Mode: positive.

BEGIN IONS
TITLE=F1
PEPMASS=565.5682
281.294 12 C18H37N2+
282.278 44 C18H36NO+
283.284 10
284.279 2
299.305 10 C18H39N2O+
300.308 5
309.325 8 C20H41N2+
310.310 47 C20H40NO+
311.313 7
312.330 3
327.336 11 C20H43N2O+
328.349 1
533.733 2
565.568 100 C36H73N2O2+ (precursor)
END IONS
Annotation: Likely N-[2-(hexadecanoylamino)ethyl]octadecanamide, CCCCCCCCCCCCCCCCCC(=O)NCCNC(=O)CCCCCCCCCCCCCCC or a close isomer (C36H72N2O2, [M+H]+). Retention 13.1 min.
Structure candidates for C36H72N2O2 [M+H]+, most likely first: N-[2-(hexadecanoylamino)ethyl]octadecanamide, CCCCCCCCCCCCCCCCCC(=O)NCCNC(=O)CCCCCCCCCCCCCCC: 73% | not listed: 27%

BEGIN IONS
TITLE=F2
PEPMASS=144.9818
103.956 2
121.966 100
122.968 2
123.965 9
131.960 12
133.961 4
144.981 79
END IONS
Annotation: Likely inorganic or metal-containing ion. Retention 13.3 min.

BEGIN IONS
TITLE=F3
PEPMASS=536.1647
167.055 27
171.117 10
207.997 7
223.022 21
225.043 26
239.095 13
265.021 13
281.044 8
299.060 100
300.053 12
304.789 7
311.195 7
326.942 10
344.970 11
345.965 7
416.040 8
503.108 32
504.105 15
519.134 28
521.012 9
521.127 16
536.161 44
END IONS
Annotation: Likely siloxane background ion. A better scan would help confirm this. Retention 13.5 min.

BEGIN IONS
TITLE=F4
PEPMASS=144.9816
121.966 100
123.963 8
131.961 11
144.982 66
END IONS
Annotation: Likely inorganic or metal-containing ion. Retention 13.8 min.

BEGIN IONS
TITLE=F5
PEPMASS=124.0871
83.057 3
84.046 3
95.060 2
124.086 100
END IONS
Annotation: Tentative composition C6H10N3+. Retention 14.1 min.

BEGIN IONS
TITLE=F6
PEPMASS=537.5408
87.978 4
156.945 3
170.032 4
195.967 3
208.895 3
252.962 5
271.303 6
281.298 26
282.280 100 C18H36NO+
283.287 14
299.274 7
299.312 18
300.311 7
301.311 3
306.823 3
360.929 4
366.983 3
392.981 3
415.806 3
490.801 3
535.317 4
537.536 69 C34H69N2O2+ (precursor)
END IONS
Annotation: [M+H]+ of C34H68N2O2; a weak lead is N-[2-(hexadecanoylamino)ethyl]hexadecanamide, CCCCCCCCCCCCCCCC(=O)NCCNC(=O)CCCCCCCCCCCCCCC or something close to it. Likely class: Fatty Acyls. Retention 14.3 min.
Structure candidates for C34H68N2O2 [M+H]+, most likely first: N-[2-(hexadecanoylamino)ethyl]hexadecanamide, CCCCCCCCCCCCCCCC(=O)NCCNC(=O)CCCCCCCCCCCCCCC: 64% | not listed: 36%

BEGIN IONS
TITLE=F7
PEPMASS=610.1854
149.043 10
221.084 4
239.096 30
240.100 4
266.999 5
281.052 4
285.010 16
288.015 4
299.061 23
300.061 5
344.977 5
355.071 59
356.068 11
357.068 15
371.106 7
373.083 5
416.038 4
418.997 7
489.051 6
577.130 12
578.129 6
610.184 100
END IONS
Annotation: Likely siloxane background ion. A better scan would help confirm this. Retention 14.3 min.

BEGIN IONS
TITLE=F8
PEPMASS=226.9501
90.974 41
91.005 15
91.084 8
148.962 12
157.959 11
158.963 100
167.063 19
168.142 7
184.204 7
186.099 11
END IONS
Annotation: Probably not a sample metabolite as such: salt cluster ion, C3HO4F3Na3+. Retention 14.5 min.

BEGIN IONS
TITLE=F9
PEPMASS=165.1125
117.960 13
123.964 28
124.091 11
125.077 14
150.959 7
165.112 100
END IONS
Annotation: Tentative composition C8H13N4+. A better scan would help confirm this. Retention 14.5 min.

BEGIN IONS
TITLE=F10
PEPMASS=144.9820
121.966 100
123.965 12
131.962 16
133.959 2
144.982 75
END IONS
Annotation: Likely inorganic or metal-containing ion. Retention 14.6 min.

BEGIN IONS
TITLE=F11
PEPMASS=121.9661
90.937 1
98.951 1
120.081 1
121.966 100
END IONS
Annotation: Likely inorganic or metal-containing ion. A better scan would help confirm this. Retention 14.6 min.

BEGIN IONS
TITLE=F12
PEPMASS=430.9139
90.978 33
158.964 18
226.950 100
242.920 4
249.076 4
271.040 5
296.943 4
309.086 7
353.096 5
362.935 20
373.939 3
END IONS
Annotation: Likely inorganic or metal-containing ion. Retention 14.6 min.

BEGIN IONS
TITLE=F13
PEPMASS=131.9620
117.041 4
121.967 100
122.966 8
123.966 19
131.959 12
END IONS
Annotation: Likely inorganic or metal-containing ion. A better scan would help confirm this. Retention 14.6 min.

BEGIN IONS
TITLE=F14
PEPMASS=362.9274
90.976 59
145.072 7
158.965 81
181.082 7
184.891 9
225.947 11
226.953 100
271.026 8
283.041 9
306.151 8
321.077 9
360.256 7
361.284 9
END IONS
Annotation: Likely inorganic or metal-containing ion. Retention 14.6 min.

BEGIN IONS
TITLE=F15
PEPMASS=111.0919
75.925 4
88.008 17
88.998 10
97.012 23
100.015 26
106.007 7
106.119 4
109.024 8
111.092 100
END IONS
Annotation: Tentative composition C6H11N2+. A better scan would help confirm this. Retention 14.6 min.

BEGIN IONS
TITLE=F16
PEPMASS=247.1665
124.087 100 C6H10N3+
133.969 8
148.084 4
162.905 7
177.997 5
181.976 15
183.971 5
189.150 7
191.014 8
191.943 6
199.988 6
205.001 9
222.956 4
222.982 5
223.007 6
232.099 8
240.883 5
247.164 21 C12H19N6+ (precursor)
END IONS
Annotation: Composition C12H19N6+; not identified further. A better scan would help confirm this. Retention 14.6 min.

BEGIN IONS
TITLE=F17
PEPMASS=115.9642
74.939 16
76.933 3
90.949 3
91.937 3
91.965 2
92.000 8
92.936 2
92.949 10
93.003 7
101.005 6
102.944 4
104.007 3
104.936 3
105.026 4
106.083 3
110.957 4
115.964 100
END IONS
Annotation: Likely inorganic or metal-containing ion. A better scan would help confirm this. Retention 14.7 min.

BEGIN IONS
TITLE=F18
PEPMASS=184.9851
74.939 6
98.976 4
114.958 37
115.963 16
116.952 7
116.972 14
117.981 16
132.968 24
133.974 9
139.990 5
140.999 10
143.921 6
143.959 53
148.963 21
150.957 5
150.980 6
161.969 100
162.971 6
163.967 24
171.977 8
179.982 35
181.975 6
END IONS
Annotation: Likely inorganic or metal-containing ion. Retention 14.7 min.

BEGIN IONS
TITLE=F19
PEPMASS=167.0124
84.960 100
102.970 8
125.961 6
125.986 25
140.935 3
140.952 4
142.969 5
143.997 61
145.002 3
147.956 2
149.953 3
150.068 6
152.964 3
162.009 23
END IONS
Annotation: Likely inorganic or metal-containing ion. Retention 14.7 min.

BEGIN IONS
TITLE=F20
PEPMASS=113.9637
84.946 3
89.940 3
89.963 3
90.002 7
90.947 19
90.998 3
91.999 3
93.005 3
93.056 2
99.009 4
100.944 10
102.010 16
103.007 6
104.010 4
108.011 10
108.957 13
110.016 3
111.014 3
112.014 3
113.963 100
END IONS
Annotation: Probably not a sample metabolite as such: iron adduct ion, FeC2H4NO+. A better scan would help confirm this. Retention 14.7 min.

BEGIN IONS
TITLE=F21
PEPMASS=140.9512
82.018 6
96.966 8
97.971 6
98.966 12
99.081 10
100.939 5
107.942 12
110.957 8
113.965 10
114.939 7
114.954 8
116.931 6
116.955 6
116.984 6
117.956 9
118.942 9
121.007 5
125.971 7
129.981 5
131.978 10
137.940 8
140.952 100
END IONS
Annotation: Likely inorganic or metal-containing ion. A better scan would help confirm this. Retention 14.8 min.

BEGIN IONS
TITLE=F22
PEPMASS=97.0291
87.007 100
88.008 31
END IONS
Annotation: Tentative composition C5H5O2+. A better scan would help confirm this. Some main peaks are unassigned, so the spectrum may be mixed. Retention 14.8 min.

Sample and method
Acquired on: maXis 4G
Sample: run type: blank
Study: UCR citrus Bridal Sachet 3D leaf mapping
